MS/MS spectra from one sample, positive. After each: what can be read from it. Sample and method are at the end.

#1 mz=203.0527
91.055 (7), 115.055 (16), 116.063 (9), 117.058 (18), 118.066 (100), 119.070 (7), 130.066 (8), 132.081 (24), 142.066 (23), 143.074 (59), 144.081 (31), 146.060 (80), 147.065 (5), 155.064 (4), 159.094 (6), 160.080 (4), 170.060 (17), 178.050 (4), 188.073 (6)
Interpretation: Ion formula probably C6H12NaO6+. May be an in-source fragment. Much of the strong signal is not assigned to this ion. It comes off at 0.8 min.

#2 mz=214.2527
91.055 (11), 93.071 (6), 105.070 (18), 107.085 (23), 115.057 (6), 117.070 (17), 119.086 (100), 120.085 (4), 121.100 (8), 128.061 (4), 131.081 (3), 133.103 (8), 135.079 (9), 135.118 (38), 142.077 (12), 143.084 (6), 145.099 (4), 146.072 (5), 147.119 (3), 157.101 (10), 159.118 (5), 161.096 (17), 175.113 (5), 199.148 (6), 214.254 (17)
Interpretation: Ion formula probably C14H32N+. A better scan would help confirm this. Much of the strong signal is not assigned to this ion. It comes off at 4.5 min.

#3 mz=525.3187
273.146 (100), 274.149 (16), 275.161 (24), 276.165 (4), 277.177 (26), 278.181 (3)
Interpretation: Ion C30H46NaO6+, likely [M+Na]+ of C30H46O6; structure open. This ion alone may not settle the call. (p = 0.85). It comes off at 4.7 min.
Peak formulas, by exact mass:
m/z 277.177 C15H26NaO3+
m/z 273.146 C15H22NaO3+

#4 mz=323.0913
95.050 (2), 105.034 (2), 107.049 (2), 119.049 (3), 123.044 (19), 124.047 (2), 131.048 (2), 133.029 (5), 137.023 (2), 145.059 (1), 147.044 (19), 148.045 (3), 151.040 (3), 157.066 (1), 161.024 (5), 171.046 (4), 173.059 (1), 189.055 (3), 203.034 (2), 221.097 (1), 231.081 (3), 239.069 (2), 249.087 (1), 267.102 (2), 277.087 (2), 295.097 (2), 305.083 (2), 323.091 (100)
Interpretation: Ion C19H15O5+, likely [M+H]+ of C19H14O5; structure open. (p = 0.76). It comes off at 4.9 min.
Peak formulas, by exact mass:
m/z 323.091 precursor
m/z 295.097 C18H15O4+
m/z 277.087 C18H13O3+
m/z 267.102 C17H15O3+
m/z 231.081 C17H11O+
m/z 221.097 C16H13O+
m/z 203.034 C11H7O4+
m/z 189.055 C11H9O3+
m/z 173.059 C11H9O2+
m/z 161.024 C9H5O3+
m/z 151.040 C8H7O3+
m/z 147.044 C9H7O2+
m/z 137.023 C7H5O3+
m/z 133.029 C8H5O2+
m/z 123.044 C7H7O2+
m/z 119.049 C8H7O+
m/z 107.049 C7H7O+
m/z 105.034 C7H5O+

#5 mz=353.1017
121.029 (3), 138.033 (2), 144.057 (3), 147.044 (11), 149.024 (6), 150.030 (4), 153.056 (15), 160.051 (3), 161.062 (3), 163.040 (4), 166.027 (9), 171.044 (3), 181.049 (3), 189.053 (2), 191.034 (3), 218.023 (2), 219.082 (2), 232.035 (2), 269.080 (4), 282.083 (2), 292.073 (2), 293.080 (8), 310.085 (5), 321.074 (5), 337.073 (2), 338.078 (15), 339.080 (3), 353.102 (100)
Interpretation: Ion C20H17O6+, likely [M+H]+ of C20H16O6; structure open. (p = 0.79). It comes off at 4.9 min.
Peak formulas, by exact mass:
m/z 353.102 precursor
m/z 338.078 C19H14O6+•
m/z 310.085 C18H14O5+•
m/z 292.073 C18H12O4+•
m/z 191.034 C10H7O4+
m/z 181.049 C9H9O4+
m/z 171.044 C11H7O2+
m/z 166.027 C8H6O4+•
m/z 163.040 C9H7O3+
m/z 160.051 C10H8O2+•
m/z 153.056 C8H9O3+
m/z 149.024 C8H5O3+
m/z 147.044 C9H7O2+
m/z 144.057 C10H8O+•
m/z 121.029 C7H5O2+
Chance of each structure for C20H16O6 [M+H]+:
COc1cc(C=C2OC(C=Cc3ccc(O)cc3)=CC2=O)cc(O)c1O: 0.36
other: 0.64

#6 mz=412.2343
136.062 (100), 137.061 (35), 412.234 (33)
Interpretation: [M+H]+ of C22H29N5O3; best candidate, uncertain: CCCCCC(CC(=O)CCc1ccc(O)c(OC)c1)n1cnc2c(N)ncnc21. (p = 0.65). It comes off at 5.0 min.
Peak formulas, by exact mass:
m/z 412.234 precursor
m/z 137.061 C8H9O2+
m/z 136.062 C5H6N5+
Chance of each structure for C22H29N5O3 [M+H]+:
CCCCCC(CC(=O)CCc1ccc(O)c(OC)c1)n1cnc2c(N)ncnc21: 0.65
other: 0.35

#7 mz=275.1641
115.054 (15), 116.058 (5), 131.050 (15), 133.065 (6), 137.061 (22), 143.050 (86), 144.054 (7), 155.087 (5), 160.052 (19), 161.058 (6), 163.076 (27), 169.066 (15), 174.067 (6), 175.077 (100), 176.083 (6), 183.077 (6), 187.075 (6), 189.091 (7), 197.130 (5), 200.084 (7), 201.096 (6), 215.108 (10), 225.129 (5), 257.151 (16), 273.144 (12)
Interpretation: Ion formula probably C17H23O3+. This ion alone may not settle the call. (p = 0.53). It comes off at 5.4 min.
Peak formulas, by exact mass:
m/z 215.108 C14H15O2+
m/z 189.091 C12H13O2+
m/z 163.076 C10H11O2+
m/z 160.052 C10H8O2+•
m/z 143.050 C10H7O+
m/z 137.061 C8H9O2+
m/z 133.065 C9H9O+
m/z 131.050 C9H7O+
m/z 115.054 C9H7+

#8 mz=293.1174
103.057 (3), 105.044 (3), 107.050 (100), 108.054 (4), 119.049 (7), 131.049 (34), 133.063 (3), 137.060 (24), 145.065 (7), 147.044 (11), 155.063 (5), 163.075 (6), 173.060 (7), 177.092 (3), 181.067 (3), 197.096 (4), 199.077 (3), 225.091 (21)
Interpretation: Ion C19H17O3+, likely [M+H]+ of C19H16O3; structure open. (p = 0.90). It comes off at 5.5 min.
Peak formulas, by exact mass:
m/z 225.091 C15H13O2+
m/z 197.096 C14H13O+
m/z 173.060 C11H9O2+
m/z 163.075 C10H11O2+
m/z 147.044 C9H7O2+
m/z 145.065 C10H9O+
m/z 137.060 C8H9O2+
m/z 131.049 C9H7O+
m/z 119.049 C8H7O+
m/z 107.050 C7H7O+

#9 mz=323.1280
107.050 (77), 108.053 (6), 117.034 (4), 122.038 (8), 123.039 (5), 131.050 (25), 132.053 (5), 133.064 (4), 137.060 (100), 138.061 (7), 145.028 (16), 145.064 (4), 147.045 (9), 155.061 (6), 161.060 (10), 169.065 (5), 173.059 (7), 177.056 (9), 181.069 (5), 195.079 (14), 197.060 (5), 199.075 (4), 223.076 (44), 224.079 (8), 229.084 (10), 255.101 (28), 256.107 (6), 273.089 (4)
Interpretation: Ion C20H19O4+, likely [M+H]+ of C20H18O4; structure open. (p = 0.81). It comes off at 5.5 min.
Peak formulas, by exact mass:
m/z 255.101 C16H15O3+
m/z 223.076 C15H11O2+
m/z 199.075 C13H11O2+
m/z 197.060 C13H9O2+
m/z 177.056 C10H9O3+
m/z 173.059 C11H9O2+
m/z 169.065 C12H9O+
m/z 161.060 C10H9O2+
m/z 147.045 C9H7O2+
m/z 145.064 C10H9O+
m/z 145.028 C9H5O2+
m/z 137.060 C8H9O2+
m/z 131.050 C9H7O+
m/z 117.034 C8H5O+
m/z 107.050 C7H7O+
Chance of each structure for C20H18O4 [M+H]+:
COc1cc(C=CC(=O)C=CC=Cc2ccc(O)cc2)ccc1O: 0.41
COc1cc(C=CC=CC(=O)C=Cc2ccc(O)cc2)ccc1O: 0.05
other: 0.54

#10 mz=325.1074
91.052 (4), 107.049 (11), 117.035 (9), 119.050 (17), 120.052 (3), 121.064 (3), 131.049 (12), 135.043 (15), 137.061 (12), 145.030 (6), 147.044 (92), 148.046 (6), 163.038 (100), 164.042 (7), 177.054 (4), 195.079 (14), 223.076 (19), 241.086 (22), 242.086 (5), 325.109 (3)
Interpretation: Tentatively 6-Demethoxytangeretin, COc1ccc(-c2cc(=O)c3c(OC)cc(OC)c(OC)c3o2)cc1 or a related isomer (C19H18O6, [M+H-H2O]+). This ion alone may not settle the call. (p = 0.52). It comes off at 5.6 min.
Peak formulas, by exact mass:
m/z 325.109 precursor
m/z 241.086 C15H13O3+
m/z 223.076 C15H11O2+
m/z 163.038 C9H7O3+
m/z 147.044 C9H7O2+
m/z 137.061 C8H9O2+
m/z 135.043 C8H7O2+
m/z 131.049 C9H7O+
m/z 119.050 C8H7O+
m/z 107.049 C7H7O+

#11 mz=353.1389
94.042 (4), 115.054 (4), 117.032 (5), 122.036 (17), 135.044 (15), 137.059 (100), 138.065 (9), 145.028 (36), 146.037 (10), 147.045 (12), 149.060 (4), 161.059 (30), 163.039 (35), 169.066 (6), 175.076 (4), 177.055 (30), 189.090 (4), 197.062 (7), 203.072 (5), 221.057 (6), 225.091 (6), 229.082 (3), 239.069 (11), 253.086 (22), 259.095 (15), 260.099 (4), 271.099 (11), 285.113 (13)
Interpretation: Tentatively 1,7-bis(4-hydroxy-3-methoxyphenyl)-1,4,6-heptatrien-3-one, COc1cc(C=CC=CC(=O)C=Cc2ccc(O)c(OC)c2)ccc1O or a related isomer (C21H20O5, [M+H]+). A better scan would help confirm this. (p = 0.50). It comes off at 5.6 min.
Peak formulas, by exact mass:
m/z 285.113 C17H17O4+
m/z 253.086 C16H13O3+
m/z 225.091 C15H13O2+
m/z 177.055 C10H9O3+
m/z 163.039 C9H7O3+
m/z 149.060 C9H9O2+
m/z 147.045 C9H7O2+
m/z 146.037 C9H6O2+•
m/z 137.059 C8H9O2+
m/z 135.044 C8H7O2+
m/z 122.036 C7H6O2+•
Chance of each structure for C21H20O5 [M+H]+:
1,7-bis(4-hydroxy-3-methoxyphenyl)-1,4,6-heptatrien-3-one, COc1cc(C=CC=CC(=O)C=Cc2ccc(O)c(OC)c2)ccc1O: 0.34
COc1cc(C=CC(O)=CC(=O)C=Cc2ccc(O)c(C)c2)ccc1O: 0.04
7,7-bis(4-hydroxy-3-methoxyphenyl)hepta-1,4,6-trien-3-one, C=CC(=O)C=CC=C(c1ccc(O)c(OC)c1)c1ccc(O)c(OC)c1: 0.03
other: 0.59

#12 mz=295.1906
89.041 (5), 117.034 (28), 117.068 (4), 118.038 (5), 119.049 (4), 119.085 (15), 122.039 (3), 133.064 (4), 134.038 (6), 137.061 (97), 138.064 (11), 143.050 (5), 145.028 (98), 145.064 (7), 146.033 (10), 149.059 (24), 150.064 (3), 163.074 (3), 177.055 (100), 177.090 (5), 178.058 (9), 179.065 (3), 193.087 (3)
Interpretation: Ion C17H27O4+, likely [M+H]+ of C17H26O4; structure open. A better scan would help confirm this. (p = 0.90). It comes off at 5.8 min.
Peak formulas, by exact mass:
m/z 145.028 C9H5O2+
m/z 143.050 C10H7O+
m/z 137.061 C8H9O2+
m/z 119.085 C9H11+
m/z 117.034 C8H5O+
Chance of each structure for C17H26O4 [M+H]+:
3-hydroxy-1-(4-hydroxy-3-methoxyphenyl)decan-5-one, CCCCCC(=O)CC(O)CCc1ccc(O)c(OC)c1 (in silico): 0.18
other: 0.82

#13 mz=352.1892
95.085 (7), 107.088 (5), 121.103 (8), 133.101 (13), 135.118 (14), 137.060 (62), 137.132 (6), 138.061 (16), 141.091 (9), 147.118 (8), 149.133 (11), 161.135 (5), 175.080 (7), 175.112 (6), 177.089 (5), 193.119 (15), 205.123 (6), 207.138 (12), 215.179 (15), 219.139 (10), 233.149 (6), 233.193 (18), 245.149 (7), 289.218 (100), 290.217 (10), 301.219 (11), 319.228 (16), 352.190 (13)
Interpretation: The ion is C20H27NNaO3+. This ion alone may not settle the call. Much of the strong signal is not assigned to this ion. It comes off at 6.9 min.

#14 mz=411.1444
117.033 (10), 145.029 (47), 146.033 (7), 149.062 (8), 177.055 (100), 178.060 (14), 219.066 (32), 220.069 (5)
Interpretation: Ion formula probably C23H23O7+. (p = 0.70). It comes off at 7.0 min.
Peak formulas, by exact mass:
m/z 219.066 C12H11O4+
m/z 177.055 C10H9O3+
m/z 145.029 C9H5O2+
m/z 117.033 C8H5O+
Chance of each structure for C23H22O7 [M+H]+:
COc1cc(C=CC(=O)CC(=O)C=Cc2ccc(OC(C)=O)c(OC)c2)ccc1O: 0.28
COc1cc(C=CC(=O)CC(=O)C=Cc2ccc(O)c(OCC(C)=O)c2)ccc1O: 0.05
COc1cc(C=CC(=O)C(C(C)=O)C(=O)C=Cc2ccc(O)c(OC)c2)ccc1O: 0.04
other: 0.63

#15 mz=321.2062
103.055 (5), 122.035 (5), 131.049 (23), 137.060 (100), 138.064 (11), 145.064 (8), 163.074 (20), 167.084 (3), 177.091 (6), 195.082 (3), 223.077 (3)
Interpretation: Candidate ion formulas, none certain: C19H29O4+ (35% of fragment height). Small ions: 137.060 C8H9O2+. It comes off at 7.1 min.

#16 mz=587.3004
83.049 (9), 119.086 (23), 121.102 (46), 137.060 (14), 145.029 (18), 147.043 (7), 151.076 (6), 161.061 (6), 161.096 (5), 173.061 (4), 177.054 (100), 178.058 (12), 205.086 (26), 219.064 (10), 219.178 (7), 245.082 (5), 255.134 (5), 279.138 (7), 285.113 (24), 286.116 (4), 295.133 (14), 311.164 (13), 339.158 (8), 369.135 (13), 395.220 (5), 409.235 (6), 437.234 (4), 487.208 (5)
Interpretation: Ion C36H43O7+, likely [M+H]+ of C36H42O7; structure open. (p = 0.79). It comes off at 7.1 min.
Peak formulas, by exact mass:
m/z 437.234 C27H33O5+
m/z 369.135 C21H21O6+
m/z 311.164 C20H23O3+
m/z 295.133 C19H19O3+
m/z 285.113 C17H17O4+
m/z 279.138 C19H19O2+
m/z 245.082 C14H13O4+
m/z 205.086 C12H13O3+
m/z 177.054 C10H9O3+
m/z 161.096 C11H13O+
m/z 161.061 C10H9O2+
m/z 151.076 C9H11O2+
m/z 147.043 C9H7O2+
m/z 145.029 C9H5O2+
m/z 137.060 C8H9O2+
m/z 121.102 C9H13+
m/z 119.086 C9H11+
m/z 83.049 C5H7O+
Chance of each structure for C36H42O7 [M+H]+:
COc1cc(C=CC(=O)C=C(O)C=Cc2ccc(OC3C=C(C)CCC3C(C)CC(=O)C=C(C)C)c(OC)c2)ccc1O (in silico): 0.08
Terpecurcumin i, COc1cc(C=CC(=O)C=C(O)C=Cc2cc(OC)c(O)c(C3C=C(C)CCC3C(C)CC(=O)C=C(C)C)c2)ccc1O: 0.06
COc1cc(C=CC(O)=CC(=O)C2C3C=C(C)C(CC3C(C)CC(=O)C=C(C)C)C2c2ccc(O)c(OC)c2)ccc1O: 0.04
other: 0.82

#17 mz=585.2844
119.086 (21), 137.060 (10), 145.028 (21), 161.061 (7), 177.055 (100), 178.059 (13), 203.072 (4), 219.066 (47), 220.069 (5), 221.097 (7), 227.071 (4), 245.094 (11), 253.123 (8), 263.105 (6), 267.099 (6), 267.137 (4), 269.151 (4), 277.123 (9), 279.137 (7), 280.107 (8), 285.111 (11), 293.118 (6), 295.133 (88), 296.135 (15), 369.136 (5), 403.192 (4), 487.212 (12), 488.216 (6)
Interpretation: Ion C36H41O7+, likely [M+H]+ of C36H40O7; structure open. (p = 0.76). It comes off at 7.1 min.
Peak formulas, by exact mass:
m/z 487.212 C30H31O6+
m/z 403.192 C26H27O4+
m/z 295.133 C19H19O3+
m/z 293.118 C19H17O3+
m/z 277.123 C19H17O2+
m/z 253.123 C17H17O2+
m/z 221.097 C16H13O+
m/z 219.066 C12H11O4+
m/z 203.072 C12H11O3+
m/z 177.055 C10H9O3+
m/z 161.061 C10H9O2+
m/z 145.028 C9H5O2+
m/z 137.060 C8H9O2+
m/z 119.086 C9H11+

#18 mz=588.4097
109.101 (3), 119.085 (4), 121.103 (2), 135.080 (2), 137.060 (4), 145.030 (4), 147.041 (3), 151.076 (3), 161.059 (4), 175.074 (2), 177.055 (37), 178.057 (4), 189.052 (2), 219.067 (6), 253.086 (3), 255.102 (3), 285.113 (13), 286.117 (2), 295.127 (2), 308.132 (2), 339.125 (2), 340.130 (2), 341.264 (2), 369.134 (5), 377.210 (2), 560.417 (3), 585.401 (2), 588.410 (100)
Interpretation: Tentatively Viscumamide, CCC(C)C1NC(=O)C(CC(C)C)NC(=O)C(C(C)CC)NC(=O)C(CC(C)C)NC(=O)C(CC(C)C)NC1=O or a related isomer (C30H55N5O5, [M+Na]+). Class: Carboxylic acids and derivatives. This ion alone may not settle the call. (p = 0.51). It comes off at 7.2 min.
Peak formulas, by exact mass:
m/z 588.410 precursor
m/z 560.417 C29H55N5NaO4+
m/z 295.127 C12H20N2NaO5+
m/z 255.102 C16H15O3+
m/z 253.086 C16H13O3+
m/z 219.067 C13H7N4+
m/z 177.055 C10H9O3+
m/z 151.076 C9H11O2+
m/z 147.041 C7H8NaO2+
m/z 145.030 C9H5O2+
m/z 137.060 C8H9O2+
m/z 119.085 C9H11+
m/z 109.101 C8H13+

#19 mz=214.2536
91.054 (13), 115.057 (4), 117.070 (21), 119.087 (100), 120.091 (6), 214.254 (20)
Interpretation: Ion formula probably C14H32N+. Much of the strong signal is not assigned to this ion. It comes off at 7.2 min.

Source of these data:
Source given for the study: food metagenome
Mass spectrometer: maXis
Study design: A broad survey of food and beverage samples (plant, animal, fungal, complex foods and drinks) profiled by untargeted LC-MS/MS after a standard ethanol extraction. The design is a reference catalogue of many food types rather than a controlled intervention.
Material: Juice_with_coconut
Food category: food_source_plant
Setting: liquid
Extract: ethanol-water (9:1)
Method: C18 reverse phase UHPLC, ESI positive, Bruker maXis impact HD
Data set: GFOP - Food - Beverage - Data set 1
MassIVE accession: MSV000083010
